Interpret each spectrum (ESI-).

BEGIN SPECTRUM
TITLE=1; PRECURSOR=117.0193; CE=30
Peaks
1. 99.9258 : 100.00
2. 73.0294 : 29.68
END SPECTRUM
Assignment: Composition C4H5O4-; not identified further. The spectrum may be mixed. Retention time: 378 s.

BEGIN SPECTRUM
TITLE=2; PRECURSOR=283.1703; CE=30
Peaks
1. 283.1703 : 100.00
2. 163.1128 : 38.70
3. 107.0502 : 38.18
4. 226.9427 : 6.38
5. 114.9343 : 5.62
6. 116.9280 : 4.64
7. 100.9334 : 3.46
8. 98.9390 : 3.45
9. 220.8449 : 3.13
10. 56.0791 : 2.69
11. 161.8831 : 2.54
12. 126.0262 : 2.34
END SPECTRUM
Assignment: Tentative formulas, best first: C19H23O2- (score 0.88, explains 42%). The first would be C19H24O2 as [M-H]-. Under C19H23O2-: fragment formulas: 163.1128 C11H15O-, 107.0502 C7H7O-. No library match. Retention time: 378 s.

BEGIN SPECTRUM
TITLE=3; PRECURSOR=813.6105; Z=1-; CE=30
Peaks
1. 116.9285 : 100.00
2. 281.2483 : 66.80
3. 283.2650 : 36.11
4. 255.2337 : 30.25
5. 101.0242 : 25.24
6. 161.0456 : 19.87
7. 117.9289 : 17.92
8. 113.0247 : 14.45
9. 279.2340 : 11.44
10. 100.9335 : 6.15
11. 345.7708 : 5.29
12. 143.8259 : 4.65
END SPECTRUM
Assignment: Fragments with one fitting formula: 161.0456 C6H9O5-, 113.0247 C5H5O3-, 101.0242 C4H5O3-. Possible markers: 161.0456 (hexose fragment). Formula: undetermined. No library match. Retention time: 378 s.

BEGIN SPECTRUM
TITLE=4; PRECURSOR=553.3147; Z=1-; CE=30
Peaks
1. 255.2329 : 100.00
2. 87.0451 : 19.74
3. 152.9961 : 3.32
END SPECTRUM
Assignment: Tentative composition C26H50O10P-. Retention time: 379 s.
Peaks:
- 87.0451: C4H7O2-
- 255.2329: C16H31O2-

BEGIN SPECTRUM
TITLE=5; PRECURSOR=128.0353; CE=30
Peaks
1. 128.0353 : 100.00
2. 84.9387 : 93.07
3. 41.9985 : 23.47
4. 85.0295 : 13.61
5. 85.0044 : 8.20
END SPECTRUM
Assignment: Composition C5H6NO3-; not identified further. The spectrum may be mixed. Retention time: 379 s.

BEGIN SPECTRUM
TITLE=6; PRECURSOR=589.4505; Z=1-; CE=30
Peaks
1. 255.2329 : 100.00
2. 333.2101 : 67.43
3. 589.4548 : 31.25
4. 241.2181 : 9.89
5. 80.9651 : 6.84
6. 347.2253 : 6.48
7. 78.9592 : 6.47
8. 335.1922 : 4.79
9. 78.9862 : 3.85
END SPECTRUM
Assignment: Tentative formulas, best first: C35H62N2O3P- (score 0.17, explains 50%); C33H65O6S- (score 0.10, explains 58%). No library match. Retention time: 379 s.

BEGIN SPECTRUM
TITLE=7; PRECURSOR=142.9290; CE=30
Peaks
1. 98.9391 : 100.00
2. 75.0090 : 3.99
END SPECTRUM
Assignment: Reads as inorganic or metal-containing ion. Retention time: 379 s.

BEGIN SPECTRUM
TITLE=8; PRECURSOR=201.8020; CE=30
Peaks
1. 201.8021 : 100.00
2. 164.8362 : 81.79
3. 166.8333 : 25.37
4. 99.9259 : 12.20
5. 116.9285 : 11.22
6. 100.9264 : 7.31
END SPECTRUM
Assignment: Reads as inorganic or metal-containing ion. Retention time: 379 s.

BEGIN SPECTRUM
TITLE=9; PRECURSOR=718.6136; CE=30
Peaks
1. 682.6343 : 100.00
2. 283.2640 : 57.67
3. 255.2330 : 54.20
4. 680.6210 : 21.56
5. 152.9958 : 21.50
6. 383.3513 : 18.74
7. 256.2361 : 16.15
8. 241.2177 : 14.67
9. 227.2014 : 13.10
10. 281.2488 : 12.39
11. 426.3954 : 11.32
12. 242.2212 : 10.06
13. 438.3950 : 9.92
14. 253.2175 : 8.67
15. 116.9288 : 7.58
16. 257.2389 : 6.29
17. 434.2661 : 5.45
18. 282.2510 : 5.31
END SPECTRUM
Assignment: Ion C42H85ClNO5-, likely [M+Cl]- of C42H85NO5; structure open. Retention time: 379 s.
Peaks:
- 152.9958: C4H6ClO4-
- 227.2014: C14H27O2-
- 241.2177: C15H29O2-
- 253.2175: C16H29O2-
- 255.2330: C16H31O2-
- 281.2488: C18H33O2-
- 283.2640: C18H35O2-
- 426.3954: C26H52NO3-
- 682.6343: C42H84NO5- (HCl lost)

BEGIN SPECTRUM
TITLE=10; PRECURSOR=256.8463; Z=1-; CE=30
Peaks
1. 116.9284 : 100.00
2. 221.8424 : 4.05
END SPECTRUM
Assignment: Reads as inorganic or metal-containing ion. Retention time: 379 s.

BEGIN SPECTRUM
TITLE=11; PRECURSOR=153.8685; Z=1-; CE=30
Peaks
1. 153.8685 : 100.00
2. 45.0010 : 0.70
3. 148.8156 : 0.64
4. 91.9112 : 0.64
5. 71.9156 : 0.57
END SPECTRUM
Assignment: Reads as inorganic or metal-containing ion. Retention time: 379 s.

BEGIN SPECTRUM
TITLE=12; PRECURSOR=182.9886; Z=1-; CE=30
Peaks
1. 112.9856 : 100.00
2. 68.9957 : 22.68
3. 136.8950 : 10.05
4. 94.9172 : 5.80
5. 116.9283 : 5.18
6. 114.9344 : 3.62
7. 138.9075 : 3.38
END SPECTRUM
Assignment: Reads as inorganic or metal-containing ion. Retention time: 380 s.

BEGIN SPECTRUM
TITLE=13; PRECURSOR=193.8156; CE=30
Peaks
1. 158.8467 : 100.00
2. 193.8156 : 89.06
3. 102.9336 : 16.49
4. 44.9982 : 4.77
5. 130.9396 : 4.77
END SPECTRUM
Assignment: Reads as inorganic or metal-containing ion. Retention time: 380 s.

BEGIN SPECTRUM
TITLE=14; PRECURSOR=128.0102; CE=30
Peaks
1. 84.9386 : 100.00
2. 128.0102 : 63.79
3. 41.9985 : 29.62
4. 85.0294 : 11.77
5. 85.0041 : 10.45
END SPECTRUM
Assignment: Composition C3H2N3O3-; not identified further. A better scan would help confirm this. Retention time: 380 s.

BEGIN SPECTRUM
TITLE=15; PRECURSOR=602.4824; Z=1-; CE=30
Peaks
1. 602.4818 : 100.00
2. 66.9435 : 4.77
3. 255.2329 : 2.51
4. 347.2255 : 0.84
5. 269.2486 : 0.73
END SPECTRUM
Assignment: Tentative composition C34H68NO5S-. Retention time: 380 s.

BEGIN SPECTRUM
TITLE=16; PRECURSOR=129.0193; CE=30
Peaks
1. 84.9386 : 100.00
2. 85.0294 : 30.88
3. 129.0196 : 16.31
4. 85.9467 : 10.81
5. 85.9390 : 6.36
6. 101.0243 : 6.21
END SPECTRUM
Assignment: Ion C5H5O4-, likely [M-H]- of C5H6O4; structure open. Some main peaks are unassigned, so the spectrum may be mixed. The spectrum may be mixed. Retention time: 380 s.

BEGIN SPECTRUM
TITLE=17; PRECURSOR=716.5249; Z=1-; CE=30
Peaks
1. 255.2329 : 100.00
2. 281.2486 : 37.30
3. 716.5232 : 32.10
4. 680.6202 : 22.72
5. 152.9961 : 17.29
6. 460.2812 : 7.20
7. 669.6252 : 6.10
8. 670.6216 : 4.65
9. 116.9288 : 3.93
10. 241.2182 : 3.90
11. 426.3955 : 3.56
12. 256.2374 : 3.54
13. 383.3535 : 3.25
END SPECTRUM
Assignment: Ion C39H75NO8P-, likely [M-H]- of C39H76NO8P; structure open. Class: Glycerophospholipids. Retention time: 380 s.
Chance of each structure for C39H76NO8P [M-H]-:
- LNAPE 16:0/N-18:1, CCCCCCCCC=CCCCCCCCC(=O)NCCOP(=O)(O)OCC(O)COC(=O)CCCCCCCCCCCCCCC (0.24)
- CCCCCCC=CCCCCCCCCCC(=O)OCC(O)COP(=O)(O)OCCNC(=O)CCCCCCCCCCCCCCC (0.03)
- something else (0.73)
Peaks:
- 152.9961: C3H6O5P-
- 255.2329: C16H31O2-
- 281.2486: C18H33O2-
- 716.5232: C39H75NO8P- (precursor)

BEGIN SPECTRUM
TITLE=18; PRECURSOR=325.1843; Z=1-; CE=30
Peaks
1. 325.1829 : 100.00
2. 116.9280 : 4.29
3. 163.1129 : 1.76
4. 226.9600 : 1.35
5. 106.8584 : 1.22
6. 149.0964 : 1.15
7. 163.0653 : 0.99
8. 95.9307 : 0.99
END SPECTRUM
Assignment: Tentative composition C18H29O3S-. A better scan would help confirm this. Retention time: 381 s.

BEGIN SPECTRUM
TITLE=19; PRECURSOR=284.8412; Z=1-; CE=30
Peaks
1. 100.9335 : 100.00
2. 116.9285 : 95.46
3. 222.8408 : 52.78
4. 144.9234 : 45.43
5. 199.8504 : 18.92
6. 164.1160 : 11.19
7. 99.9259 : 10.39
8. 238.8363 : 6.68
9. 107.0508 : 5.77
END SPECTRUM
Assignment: Reads as inorganic or metal-containing ion. Retention time: 381 s.

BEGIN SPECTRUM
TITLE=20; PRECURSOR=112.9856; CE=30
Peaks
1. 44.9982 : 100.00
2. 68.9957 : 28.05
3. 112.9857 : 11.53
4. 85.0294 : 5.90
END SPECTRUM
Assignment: Composition C2F3O2-; not identified further. Some main peaks are unassigned, so the spectrum may be mixed. Retention time: 381 s.

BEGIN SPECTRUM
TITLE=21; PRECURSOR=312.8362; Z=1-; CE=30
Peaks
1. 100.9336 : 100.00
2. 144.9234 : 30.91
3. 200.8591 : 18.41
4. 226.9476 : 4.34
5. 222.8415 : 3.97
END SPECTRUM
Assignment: Reads as inorganic or metal-containing ion. Retention time: 381 s.

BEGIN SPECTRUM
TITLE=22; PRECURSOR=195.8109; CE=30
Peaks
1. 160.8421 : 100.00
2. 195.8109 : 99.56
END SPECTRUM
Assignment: Reads as inorganic or metal-containing ion. Retention time: 382 s.

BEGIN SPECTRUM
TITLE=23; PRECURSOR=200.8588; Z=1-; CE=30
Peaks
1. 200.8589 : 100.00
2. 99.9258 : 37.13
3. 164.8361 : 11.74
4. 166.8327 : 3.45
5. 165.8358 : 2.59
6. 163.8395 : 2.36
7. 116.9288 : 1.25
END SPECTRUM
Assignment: Reads as inorganic or metal-containing ion. Retention time: 382 s.

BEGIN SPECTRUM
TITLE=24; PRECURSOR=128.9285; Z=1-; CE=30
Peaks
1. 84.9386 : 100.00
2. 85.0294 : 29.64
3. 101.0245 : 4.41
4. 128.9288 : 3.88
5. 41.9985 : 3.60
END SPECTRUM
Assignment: Reads as inorganic or metal-containing ion. The spectrum may be mixed. Retention time: 382 s.

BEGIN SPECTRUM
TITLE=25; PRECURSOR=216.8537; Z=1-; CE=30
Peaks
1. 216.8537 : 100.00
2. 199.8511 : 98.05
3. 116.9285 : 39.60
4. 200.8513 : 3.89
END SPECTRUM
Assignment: Reads as inorganic or metal-containing ion. Retention time: 382 s.

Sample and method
Species: Lacticaseibacillus casei
Acquired on: Thermo Orbitrap Exploris 120
Study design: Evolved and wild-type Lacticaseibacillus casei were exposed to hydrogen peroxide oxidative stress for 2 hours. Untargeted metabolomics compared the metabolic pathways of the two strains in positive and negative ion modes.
Run details: medium: MRS; genotype: evolved strain; dose: 1.5 mM; time: 2 hours; method: negative ion mode, reversed phase; material: bacterial cells; treatment: hydrogen peroxide oxidative stress
Study: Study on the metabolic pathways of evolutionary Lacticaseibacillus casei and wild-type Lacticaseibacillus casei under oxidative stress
